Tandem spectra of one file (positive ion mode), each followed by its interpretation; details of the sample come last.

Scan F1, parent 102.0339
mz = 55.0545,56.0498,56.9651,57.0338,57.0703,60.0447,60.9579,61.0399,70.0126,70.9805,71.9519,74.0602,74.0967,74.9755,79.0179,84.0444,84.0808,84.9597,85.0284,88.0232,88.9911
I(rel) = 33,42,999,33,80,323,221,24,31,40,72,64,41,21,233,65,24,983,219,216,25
Formula: undetermined. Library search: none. Elutes at 0.8 min.

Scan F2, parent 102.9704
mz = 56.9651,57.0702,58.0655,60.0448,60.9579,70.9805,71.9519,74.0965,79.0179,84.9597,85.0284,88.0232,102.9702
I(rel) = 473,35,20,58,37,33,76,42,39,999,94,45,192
Neutral losses: H2O to 84.9597, CH2O2 to 56.9651. Formula: undetermined. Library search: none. Elutes at 0.7 min.

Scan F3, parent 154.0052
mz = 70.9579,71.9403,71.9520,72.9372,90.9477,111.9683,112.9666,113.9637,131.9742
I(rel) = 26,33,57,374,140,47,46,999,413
Reads as inorganic or metal-containing ion. Elutes at 2.8 min.

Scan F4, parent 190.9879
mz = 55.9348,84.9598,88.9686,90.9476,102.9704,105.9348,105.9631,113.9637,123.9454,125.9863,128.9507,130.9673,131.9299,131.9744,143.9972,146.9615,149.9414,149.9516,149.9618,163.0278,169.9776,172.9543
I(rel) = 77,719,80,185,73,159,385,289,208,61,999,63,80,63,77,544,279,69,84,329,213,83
Reads as inorganic or metal-containing ion. Elutes at 0.7 min.

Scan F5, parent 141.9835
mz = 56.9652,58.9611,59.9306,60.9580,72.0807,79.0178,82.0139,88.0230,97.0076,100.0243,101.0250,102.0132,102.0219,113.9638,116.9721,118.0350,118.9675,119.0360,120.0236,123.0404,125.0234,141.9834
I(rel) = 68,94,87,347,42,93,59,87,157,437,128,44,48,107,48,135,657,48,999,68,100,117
Formula: undetermined. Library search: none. Elutes at 2.8 min.

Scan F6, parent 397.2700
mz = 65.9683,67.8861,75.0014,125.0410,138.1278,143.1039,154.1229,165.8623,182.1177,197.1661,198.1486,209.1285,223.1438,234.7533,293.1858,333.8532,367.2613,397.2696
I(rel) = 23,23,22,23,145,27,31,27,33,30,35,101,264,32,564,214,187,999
Best ion formula, uncertain: C21H37N2O5+. Elutes at 5.9 min.
Annotated peaks: 397.2696: C21H37N2O5+ (precursor) | 293.1858: C16H25N2O3+ | 223.1438: C12H19N2O2+ | 209.1285: C11H17N2O2+ | 198.1486: C11H20NO2+ | 182.1177: C10H16NO2+ | 154.1229: C9H16NO+ | 138.1278: C9H16N+

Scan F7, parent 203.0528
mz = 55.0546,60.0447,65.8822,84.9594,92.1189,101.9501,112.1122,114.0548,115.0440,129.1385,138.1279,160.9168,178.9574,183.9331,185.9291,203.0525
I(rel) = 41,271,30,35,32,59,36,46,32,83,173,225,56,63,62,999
Ion formula C6H12NaO6+; adduct and structure open. Possibly formed in the source. Elutes at 1.6 min.

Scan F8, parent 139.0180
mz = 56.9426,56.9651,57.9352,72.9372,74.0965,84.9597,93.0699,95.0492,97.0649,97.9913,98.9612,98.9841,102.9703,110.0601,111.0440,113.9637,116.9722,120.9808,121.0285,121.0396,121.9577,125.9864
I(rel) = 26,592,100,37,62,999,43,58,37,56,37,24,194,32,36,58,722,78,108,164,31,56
Reads as inorganic or metal-containing ion. Elutes at 1.4 min.

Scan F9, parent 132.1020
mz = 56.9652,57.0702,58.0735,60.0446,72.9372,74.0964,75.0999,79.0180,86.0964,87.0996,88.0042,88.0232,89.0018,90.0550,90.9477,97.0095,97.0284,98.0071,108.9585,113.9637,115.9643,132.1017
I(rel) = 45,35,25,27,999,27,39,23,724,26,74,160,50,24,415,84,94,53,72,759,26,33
Likely formula C6H13NO2 ([M+H]+, ion C6H14NO2+). Some main peaks are unassigned, so the spectrum may be mixed. Elutes at 2.8 min.

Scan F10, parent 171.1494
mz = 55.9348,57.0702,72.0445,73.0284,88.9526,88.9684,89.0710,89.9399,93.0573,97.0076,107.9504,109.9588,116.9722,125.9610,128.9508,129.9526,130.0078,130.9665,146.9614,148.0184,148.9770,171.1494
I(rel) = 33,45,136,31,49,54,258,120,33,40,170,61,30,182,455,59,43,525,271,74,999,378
Best ion formula, uncertain: C9H19N2O+. Some main peaks are unassigned, so the spectrum may be mixed. Elutes at 1.9 min.

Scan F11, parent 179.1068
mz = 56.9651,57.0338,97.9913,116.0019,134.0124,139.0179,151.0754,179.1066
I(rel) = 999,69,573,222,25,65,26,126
Best ion formula, uncertain: C11H15O2+. The call may need more than this one scan. Some main peaks are unassigned, so the spectrum may be mixed. Elutes at 6.0 min.

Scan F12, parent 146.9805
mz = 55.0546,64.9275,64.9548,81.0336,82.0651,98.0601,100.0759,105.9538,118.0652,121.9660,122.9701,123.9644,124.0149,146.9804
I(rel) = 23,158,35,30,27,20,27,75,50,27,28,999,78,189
Reads as inorganic or metal-containing ion. Elutes at 5.4 min.

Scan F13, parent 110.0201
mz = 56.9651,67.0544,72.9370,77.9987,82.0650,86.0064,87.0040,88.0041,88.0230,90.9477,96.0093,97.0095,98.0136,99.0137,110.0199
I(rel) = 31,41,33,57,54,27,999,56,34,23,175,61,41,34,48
Reads as magnesium adduct ion (MgC2H4N3O+). A better scan would help confirm this. Elutes at 5.4 min.

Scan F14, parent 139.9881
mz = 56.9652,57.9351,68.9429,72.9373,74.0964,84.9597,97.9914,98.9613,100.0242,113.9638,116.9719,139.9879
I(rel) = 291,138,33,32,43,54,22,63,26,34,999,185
Reads as inorganic or metal-containing ion. Elutes at 0.7 min.

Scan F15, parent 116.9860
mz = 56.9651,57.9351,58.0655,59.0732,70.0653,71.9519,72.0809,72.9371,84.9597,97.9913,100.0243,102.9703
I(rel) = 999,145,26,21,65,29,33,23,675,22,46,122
Reads as inorganic or metal-containing ion. Elutes at 0.7 min.

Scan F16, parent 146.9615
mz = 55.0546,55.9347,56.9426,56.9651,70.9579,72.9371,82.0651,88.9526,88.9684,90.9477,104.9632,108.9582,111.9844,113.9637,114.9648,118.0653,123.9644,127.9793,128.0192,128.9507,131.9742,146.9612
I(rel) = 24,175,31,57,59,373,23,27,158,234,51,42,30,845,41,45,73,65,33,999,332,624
Reads as inorganic or metal-containing ion. Elutes at 0.8 min.

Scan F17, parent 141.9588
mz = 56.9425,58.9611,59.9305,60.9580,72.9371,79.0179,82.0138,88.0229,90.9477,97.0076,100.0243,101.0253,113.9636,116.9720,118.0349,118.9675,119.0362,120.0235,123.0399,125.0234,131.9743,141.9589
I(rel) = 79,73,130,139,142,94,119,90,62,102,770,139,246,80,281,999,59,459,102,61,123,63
Reads as inorganic or metal-containing ion. Elutes at 2.3 min.

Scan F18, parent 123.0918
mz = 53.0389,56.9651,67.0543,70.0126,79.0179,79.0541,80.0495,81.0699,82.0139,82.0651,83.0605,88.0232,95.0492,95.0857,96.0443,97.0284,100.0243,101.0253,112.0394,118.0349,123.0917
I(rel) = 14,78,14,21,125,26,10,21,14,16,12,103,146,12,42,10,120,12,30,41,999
Ion formula C7H11N2+; adduct and structure open. This ion alone may not settle the call. Elutes at 2.2 min.

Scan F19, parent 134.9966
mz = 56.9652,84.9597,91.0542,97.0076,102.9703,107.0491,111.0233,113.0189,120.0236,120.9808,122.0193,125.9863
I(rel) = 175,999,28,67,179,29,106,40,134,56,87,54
Reads as calcium adduct ion (CaC3H6NONa+). Elutes at 0.7 min.

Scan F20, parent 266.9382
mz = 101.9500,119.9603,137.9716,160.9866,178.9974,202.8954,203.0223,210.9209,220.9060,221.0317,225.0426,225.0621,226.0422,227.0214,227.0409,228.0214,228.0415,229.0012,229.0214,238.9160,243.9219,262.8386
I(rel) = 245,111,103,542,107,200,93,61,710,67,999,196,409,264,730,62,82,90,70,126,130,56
Reads as inorganic or metal-containing ion. A better scan would help confirm this. Elutes at 5.5 min.

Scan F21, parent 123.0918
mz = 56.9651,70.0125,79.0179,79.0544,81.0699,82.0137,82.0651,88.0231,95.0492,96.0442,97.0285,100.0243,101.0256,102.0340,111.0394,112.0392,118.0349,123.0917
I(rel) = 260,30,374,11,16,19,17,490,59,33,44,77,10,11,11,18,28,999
Best ion formula, uncertain: C7H11N2+. The call may need more than this one scan. Elutes at 2.7 min.

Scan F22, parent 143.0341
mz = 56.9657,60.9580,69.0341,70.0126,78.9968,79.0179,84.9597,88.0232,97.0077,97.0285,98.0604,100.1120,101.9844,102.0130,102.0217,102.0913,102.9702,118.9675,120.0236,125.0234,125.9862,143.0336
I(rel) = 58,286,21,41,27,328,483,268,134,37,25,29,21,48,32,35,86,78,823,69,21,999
Best ion formula, uncertain: C6H7O4+. The call may need more than this one scan. Some main peaks are unassigned, so the spectrum may be mixed. Elutes at 3.2 min.

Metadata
MS platform: Q Exactive
Method: LC-MS/MS, Q Exactive, DDA
Run type: blank
Data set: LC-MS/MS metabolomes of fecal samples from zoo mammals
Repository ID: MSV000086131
